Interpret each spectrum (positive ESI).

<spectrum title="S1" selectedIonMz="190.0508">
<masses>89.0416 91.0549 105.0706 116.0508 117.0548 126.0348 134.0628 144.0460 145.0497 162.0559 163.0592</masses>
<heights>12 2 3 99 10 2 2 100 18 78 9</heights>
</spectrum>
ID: Assigned ions: 162.0559 C9H8NO2+, 144.0460 C9H6NO+, 116.0508 C8H6N+. [M+H]+ of C10H7NO3, probably Kynurenic acid, O=C(O)c1cc(=O)c2ccccc2[nH]1. Likely class: Quinolines and derivatives. Estimated probability 0.77. RT 3.4 min.
Candidates for C10H7NO3 [M+H]+, with the chance of each: Kynurenic acid, O=C(O)c1cc(=O)c2ccccc2[nH]1 0.77; other 0.23

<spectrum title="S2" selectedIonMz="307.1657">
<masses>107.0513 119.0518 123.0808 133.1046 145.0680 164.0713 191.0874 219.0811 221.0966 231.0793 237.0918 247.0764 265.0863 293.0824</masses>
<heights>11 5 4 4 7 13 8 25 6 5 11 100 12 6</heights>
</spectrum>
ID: Composition C16H23N2O4+; not identified further. A better scan would help confirm this. Some main peaks are unassigned, so the spectrum may be mixed. RT 3.5 min.

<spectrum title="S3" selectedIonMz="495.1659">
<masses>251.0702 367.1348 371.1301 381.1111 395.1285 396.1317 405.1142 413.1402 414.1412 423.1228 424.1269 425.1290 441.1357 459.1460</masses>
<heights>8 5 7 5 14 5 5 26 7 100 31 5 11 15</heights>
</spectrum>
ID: Assigned ions: 459.1460 C27H23O7+, 423.1228 C27H19O5+, 413.1402 C26H21O5+, 395.1285 C26H19O4+. Best ion formula, uncertain: C27H27O9+. Estimated probability 0.52. RT 3.9 min.

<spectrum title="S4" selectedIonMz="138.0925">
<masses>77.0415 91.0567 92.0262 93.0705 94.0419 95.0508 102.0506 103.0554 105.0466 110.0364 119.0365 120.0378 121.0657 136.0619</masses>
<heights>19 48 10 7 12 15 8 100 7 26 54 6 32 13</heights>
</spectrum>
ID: Composition C8H12NO+; not identified further. A better scan would help confirm this. Estimated probability 0.90. RT 0.4 min.

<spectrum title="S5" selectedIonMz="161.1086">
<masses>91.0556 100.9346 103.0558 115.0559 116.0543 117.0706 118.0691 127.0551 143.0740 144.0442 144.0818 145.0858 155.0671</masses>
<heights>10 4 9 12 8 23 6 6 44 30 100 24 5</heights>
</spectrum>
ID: Peaks explained: 144.0818 C10H10N+, 117.0706 C9H9+, 115.0559 C9H7+, 103.0558 C8H7+, 91.0556 C7H7+. [M+H]+ of C10H12N2, probably Tryptamine, NCCc1c[nH]c2ccccc12. Likely class: Indoles and derivatives. Estimated probability 0.82. RT 1.5 min.
Candidates for C10H12N2 [M+H]+, with the chance of each: Tryptamine, NCCc1c[nH]c2ccccc12 0.82; other 0.18

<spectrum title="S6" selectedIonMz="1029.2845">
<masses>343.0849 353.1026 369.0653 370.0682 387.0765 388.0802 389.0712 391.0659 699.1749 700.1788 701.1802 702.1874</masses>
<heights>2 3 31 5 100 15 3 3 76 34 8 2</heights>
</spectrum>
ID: Ion C46H54NaO25+, likely [M+Na]+ of C46H54O25; structure open. This ion alone may not settle the call. Estimated probability 0.80. RT 3.7 min.

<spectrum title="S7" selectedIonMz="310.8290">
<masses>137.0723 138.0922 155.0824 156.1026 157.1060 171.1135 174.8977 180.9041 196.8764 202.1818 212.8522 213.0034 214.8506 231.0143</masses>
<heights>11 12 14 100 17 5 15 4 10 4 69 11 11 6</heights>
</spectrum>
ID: Likely inorganic or metal-containing ion. A better scan would help confirm this. Estimated probability 0.78. RT 0.2 min.

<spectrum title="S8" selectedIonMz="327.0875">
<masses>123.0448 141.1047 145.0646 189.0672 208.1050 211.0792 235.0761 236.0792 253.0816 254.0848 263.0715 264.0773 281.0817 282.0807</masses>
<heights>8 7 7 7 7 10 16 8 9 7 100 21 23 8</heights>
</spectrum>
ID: Fragments: 281.0817 C17H13O4+, 263.0715 C17H11O3+, 235.0761 C16H11O2+. Ion C18H15O6+, likely [M+H]+ of C18H14O6; structure open. Estimated probability 0.82. RT 3.0 min.

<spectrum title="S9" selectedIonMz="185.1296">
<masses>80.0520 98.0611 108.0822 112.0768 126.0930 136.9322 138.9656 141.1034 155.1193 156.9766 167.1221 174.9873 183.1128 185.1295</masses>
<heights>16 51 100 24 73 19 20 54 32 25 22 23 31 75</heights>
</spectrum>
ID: Main product ions: 141.1034 C7H13N2O+, 126.0930 C7H12NO+, 108.0822 C7H10N+, 98.0611 C5H8NO+. Ion C9H17N2O2+, likely [M+H]+ of C9H16N2O2; structure open. Estimated probability 0.77. RT 0.3 min.

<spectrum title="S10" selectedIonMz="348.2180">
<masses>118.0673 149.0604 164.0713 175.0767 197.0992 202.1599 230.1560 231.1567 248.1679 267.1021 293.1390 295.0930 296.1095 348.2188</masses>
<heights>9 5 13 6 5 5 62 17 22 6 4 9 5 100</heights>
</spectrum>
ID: Main product ions: 248.1679 C15H22NO2+, 230.1560 C15H20NO+, 164.0713 C9H10NO2+, 118.0673 C8H8N+. Ion C20H30NO4+, likely [M+H]+ of C20H29NO4; structure open. Estimated probability 0.71. RT 3.8 min.

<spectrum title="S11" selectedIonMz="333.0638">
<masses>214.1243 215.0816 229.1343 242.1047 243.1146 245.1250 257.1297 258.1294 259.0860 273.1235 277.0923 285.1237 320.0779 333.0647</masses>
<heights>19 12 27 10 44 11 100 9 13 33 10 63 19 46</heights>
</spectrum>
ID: Composition C12H14N4NaO4S+; not identified further. This ion alone may not settle the call. Some main peaks are unassigned, so the spectrum may be mixed. RT 3.9 min.

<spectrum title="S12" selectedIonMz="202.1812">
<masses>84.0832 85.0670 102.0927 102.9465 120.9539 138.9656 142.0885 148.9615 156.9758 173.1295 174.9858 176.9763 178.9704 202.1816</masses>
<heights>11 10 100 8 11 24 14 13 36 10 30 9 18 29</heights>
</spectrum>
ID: Fragments: 102.0927 C5H12NO+, 85.0670 C5H9O+, 84.0832 C5H10N+. Tentatively 4-Hydroxy-1-(2-hydroxyethyl)-2,2,6,6-tetramethylpiperidine, CC1(C)CC(O)CC(C)(C)N1CCO or a related isomer (C11H23NO2, [M+H]+). Some main peaks are unassigned, so the spectrum may be mixed. RT 0.3 min.

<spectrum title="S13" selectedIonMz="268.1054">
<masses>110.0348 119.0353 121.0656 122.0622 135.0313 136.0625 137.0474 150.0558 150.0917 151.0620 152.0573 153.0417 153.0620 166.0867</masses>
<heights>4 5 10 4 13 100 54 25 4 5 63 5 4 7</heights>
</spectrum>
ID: Assigned ions: 152.0573 C5H6N5O+, 150.0558 C8H8NO2+, 137.0474 C5H5N4O+, 135.0313 C5H3N4O+. Tentatively Adenosine, Nc1ncnc2c1ncn2C1OC(CO)C(O)C1O (C10H13N5O4, [M+H]+). Likely class: Purine nucleosides. Estimated probability 0.64. RT 0.4 min.
Candidates for C10H13N5O4 [M+H]+, with the chance of each: Adenosine, Nc1ncnc2c1ncn2C1OC(CO)C(O)C1O 0.64; 2'-Deoxyguanosine, N=c1nc(O)c2ncn(C3CC(O)C(CO)O3)c2[nH]1 0.03; other 0.33

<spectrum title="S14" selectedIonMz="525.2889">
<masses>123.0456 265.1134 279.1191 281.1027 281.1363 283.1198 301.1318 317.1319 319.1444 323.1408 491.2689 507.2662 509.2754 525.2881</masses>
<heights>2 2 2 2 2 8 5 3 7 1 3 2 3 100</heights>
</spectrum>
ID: Best ion formula, uncertain: C22H46NaO12+. This ion alone may not settle the call. RT 3.3 min.

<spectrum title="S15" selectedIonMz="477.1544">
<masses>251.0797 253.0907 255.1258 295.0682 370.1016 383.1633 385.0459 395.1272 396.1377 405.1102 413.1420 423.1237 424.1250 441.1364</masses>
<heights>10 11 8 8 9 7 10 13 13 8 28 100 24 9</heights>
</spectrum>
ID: Ion C27H25O8+, likely [M+H]+ of C27H24O8; structure open. A better scan would help confirm this. Estimated probability 0.82. RT 3.9 min.

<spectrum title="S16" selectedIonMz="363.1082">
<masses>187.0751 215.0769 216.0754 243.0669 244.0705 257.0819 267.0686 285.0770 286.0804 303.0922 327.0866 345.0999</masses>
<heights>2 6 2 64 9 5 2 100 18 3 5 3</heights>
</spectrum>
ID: Fragments: 285.0770 C16H13O5+, 243.0669 C14H11O4+. Ion C18H19O8+, likely [M+H]+ of C18H18O8; structure open. Estimated probability 0.85. RT 3.2 min.

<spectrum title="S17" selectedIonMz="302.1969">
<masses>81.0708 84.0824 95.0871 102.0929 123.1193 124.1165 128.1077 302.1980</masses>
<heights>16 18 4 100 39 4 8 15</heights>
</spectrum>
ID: Tentatively CC1(C)CC(OC(=O)CCC(=O)O)CC(C)(C)N1CCO (C15H27NO5, [M+H]+). A better scan would help confirm this. Estimated probability 0.54. RT 1.1 min.
Candidates for C15H27NO5 [M+H]+, with the chance of each: CC1(C)CC(OC(=O)CCC(=O)O)CC(C)(C)N1CCO 0.54; CC1(C)CC(O)CC(C)(C)N1CCOC(=O)CCC(=O)O 0.04; CCON1C(C)(C)CC(OC(=O)CCC(=O)O)CC1(C)C 0.03; CC(O)N1C(C)(C)CC(OC(=O)CCC(=O)O)CC1(C)C 0.03; other 0.36

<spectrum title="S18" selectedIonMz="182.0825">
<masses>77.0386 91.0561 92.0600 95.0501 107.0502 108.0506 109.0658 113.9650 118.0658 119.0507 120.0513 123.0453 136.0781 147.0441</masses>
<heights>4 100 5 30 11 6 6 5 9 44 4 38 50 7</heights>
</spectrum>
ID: Main product ions: 136.0781 C8H10NO+, 119.0507 C8H7O+, 91.0561 C7H7+. [M+H]+ of C9H11NO3, probably Tyrosine, NC(Cc1ccc(O)cc1)C(=O)O. Likely class: Carboxylic acids and derivatives. Estimated probability 0.88. RT 0.4 min.
Candidates for C9H11NO3 [M+H]+, with the chance of each: Tyrosine, NC(Cc1ccc(O)cc1)C(=O)O 0.88; other 0.12

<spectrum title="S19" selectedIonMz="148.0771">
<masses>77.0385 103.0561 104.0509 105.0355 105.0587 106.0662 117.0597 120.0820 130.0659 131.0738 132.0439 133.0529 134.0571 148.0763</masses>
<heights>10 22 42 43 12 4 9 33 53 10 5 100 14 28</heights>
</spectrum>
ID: Peaks explained: 130.0659 C9H8N+, 120.0820 C8H10N+, 105.0355 C7H5O+, 104.0509 C7H6N+. Tentatively 3-methyl-2-oxindole, CC1C(O)=Nc2ccccc21 (C9H9NO, [M+H]+). Likely class: Indoles and derivatives. Estimated probability 0.64. RT 3.5 min.
Candidates for C9H9NO [M+H]+, with the chance of each: 3-methyl-2-oxindole, CC1C(O)=Nc2ccccc21 0.64; 2-methyl-1H-indol-3-ol, Cc1[nH]c2ccccc2c1O 0.06; other 0.30

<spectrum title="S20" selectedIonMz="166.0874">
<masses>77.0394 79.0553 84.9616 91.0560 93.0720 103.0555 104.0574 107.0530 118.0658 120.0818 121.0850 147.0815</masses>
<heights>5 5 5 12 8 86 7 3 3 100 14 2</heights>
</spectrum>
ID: Best ion formula, uncertain: C9H12NO2+. A better scan would help confirm this. Estimated probability 0.70. RT 0.5 min.
Candidates for C9H11NO2 [M+H]+, with the chance of each: Phenylalanine, NC(Cc1ccccc1)C(=O)O 0.43; other 0.57

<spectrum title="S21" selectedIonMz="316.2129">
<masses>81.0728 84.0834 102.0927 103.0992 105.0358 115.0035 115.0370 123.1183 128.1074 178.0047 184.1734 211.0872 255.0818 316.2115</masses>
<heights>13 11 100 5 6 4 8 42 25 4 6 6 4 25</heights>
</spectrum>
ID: Main product ions: 184.1734 C11H22NO+, 128.1074 C7H14NO+, 123.1183 C9H15+, 105.0358 C7H5O+, 102.0927 C5H12NO+, 84.0834 C5H10N+. Ion C16H30NO5+, likely [M+H]+ of C16H29NO5; structure open. Likely class: Fatty Acyls. Estimated probability 0.90. RT 2.6 min.
Candidates for C16H29NO5 [M+H]+, with the chance of each: COC(=O)CCC(=O)OCCN1C(C)(C)CC(O)CC1(C)C 0.11; CC1(C)CC(OC(=O)CCCC(=O)O)CC(C)(C)N1CCO (in silico) 0.03; COC(=O)CCC(=O)OC1CC(C)(C)N(CCO)C(C)(C)C1 (in silico) 0.03; other 0.83

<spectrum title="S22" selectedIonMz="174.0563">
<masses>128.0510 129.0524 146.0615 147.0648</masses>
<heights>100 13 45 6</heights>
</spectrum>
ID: Peaks explained: 146.0615 C9H8NO+, 128.0510 C9H6N+. Tentatively 2-quinolinecarboxylic acid, O=C(O)c1ccc2ccccc2n1 (C10H7NO2, [M+H]+). Estimated probability 0.64. RT 1.5 min.
Candidates for C10H7NO2 [M+H]+, with the chance of each: 2-quinolinecarboxylic acid, O=C(O)c1ccc2ccccc2n1 0.64; other 0.36

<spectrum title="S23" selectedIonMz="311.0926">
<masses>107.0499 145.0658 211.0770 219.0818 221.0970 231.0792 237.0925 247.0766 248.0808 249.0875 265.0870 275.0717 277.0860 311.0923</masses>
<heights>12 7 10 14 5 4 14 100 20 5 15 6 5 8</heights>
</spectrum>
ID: Peaks explained: 265.0870 C17H13O3+, 247.0766 C17H11O2+. Ion C18H15O5+, likely [M+H]+ of C18H14O5; structure open. Estimated probability 0.88. RT 3.5 min.

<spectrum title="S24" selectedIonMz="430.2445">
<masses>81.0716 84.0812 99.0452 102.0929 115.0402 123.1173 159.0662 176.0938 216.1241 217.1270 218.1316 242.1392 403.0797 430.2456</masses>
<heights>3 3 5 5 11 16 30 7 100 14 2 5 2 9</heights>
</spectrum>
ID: Fragment formulas: 216.1241 C10H18NO4+, 159.0662 C7H11O4+, 123.1173 C9H15+, 115.0402 C5H7O3+. [M+H]+ of C21H35NO8, probably COC(=O)CCC(=O)OCCN1C(C)(C)CC(OC(=O)CCC(=O)OC)CC1(C)C. Likely class: Carboxylic acids and derivatives. Estimated probability 0.78. RT 3.5 min.
Candidates for C21H35NO8 [M+H]+, with the chance of each: COC(=O)CCC(=O)OCCN1C(C)(C)CC(OC(=O)CCC(=O)OC)CC1(C)C 0.78; other 0.22

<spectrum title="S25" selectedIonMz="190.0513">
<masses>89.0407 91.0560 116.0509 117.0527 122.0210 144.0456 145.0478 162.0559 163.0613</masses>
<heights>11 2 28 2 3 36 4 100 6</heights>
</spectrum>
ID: Peaks explained: 162.0559 C9H8NO2+, 144.0456 C9H6NO+. [M+H]+ of C10H7NO3; probably Kynurenic acid, O=C(O)c1cc(=O)c2ccccc2[nH]1 or a near isomer. Estimated probability 0.75. RT 1.6 min.
Candidates for C10H7NO3 [M+H]+, with the chance of each: Kynurenic acid, O=C(O)c1cc(=O)c2ccccc2[nH]1 0.44; other 0.56

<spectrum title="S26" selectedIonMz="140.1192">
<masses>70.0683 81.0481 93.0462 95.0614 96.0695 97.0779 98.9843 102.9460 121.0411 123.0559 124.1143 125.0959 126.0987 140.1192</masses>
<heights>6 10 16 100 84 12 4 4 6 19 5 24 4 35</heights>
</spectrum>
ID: Fragments: 97.0779 C5H9N2+, 95.0614 C5H7N2+. Ion C7H14N3+, likely [M+H]+ of C7H13N3; structure open. Estimated probability 0.84. RT 0.2 min.
Candidates for C7H13N3 [M+H]+, with the chance of each: 3-(3-methylimidazol-4-yl)propan-1-amine, Cn1cncc1CCCN 0.07; N-methyl-2-(3-methylimidazol-4-yl)ethanamine, CNCCc1cncn1C 0.04; 1-(3-methylimidazol-4-yl)propan-2-amine, CC(N)Cc1cncn1C 0.04; other 0.85

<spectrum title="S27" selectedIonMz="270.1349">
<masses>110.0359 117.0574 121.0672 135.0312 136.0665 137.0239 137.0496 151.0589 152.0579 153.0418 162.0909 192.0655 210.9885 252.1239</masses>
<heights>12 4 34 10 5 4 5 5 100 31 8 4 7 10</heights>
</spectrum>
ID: Best ion formula, uncertain: C13H20NO5+. A better scan would help confirm this. Estimated probability 0.77. RT 0.5 min.

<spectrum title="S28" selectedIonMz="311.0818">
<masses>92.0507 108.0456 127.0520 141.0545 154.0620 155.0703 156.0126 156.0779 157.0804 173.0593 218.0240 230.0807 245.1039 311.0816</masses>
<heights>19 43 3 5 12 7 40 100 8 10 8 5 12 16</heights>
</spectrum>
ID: Peaks explained: 156.0779 C6H10N3O2+, 156.0126 C6H6NO2S+, 108.0456 C6H6NO+, 92.0507 C6H6N+. [M+H]+ of C12H14N4O4S, probably Sulfadimethoxine, COc1cc(NS(=O)(=O)c2ccc(N)cc2)nc(OC)n1. Likely class: Benzene and substituted derivatives. Estimated probability 0.79. RT 3.9 min.
Candidates for C12H14N4O4S [M+H]+, with the chance of each: Sulfadimethoxine, COc1cc(NS(=O)(=O)c2ccc(N)cc2)nc(OC)n1 0.79; sulphamoprine, COc1cc(OC)nc(NS(=O)(=O)c2ccc(N)cc2)n1 0.09; Sulfadoxine, COc1ncnc(NS(=O)(=O)c2ccc(N)cc2)c1OC 0.05; other 0.07

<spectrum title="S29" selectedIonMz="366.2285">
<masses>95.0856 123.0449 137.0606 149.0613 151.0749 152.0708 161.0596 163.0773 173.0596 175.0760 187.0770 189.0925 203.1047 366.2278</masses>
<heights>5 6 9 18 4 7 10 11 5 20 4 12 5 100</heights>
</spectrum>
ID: Assigned ions: 189.0925 C12H13O2+, 175.0760 C11H11O2+, 149.0613 C9H9O2+. Ion C20H32NO5+, likely [M+H]+ of C20H31NO5; structure open. Estimated probability 0.80. RT 3.3 min.

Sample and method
Source: Ceratotherium simum simum
Acquired on: maXis
Study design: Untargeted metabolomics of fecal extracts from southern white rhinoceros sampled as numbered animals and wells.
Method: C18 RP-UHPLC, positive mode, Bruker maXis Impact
Material: feces
Extract: methanol
Study: SD Zoo - TheWilds - Maxis
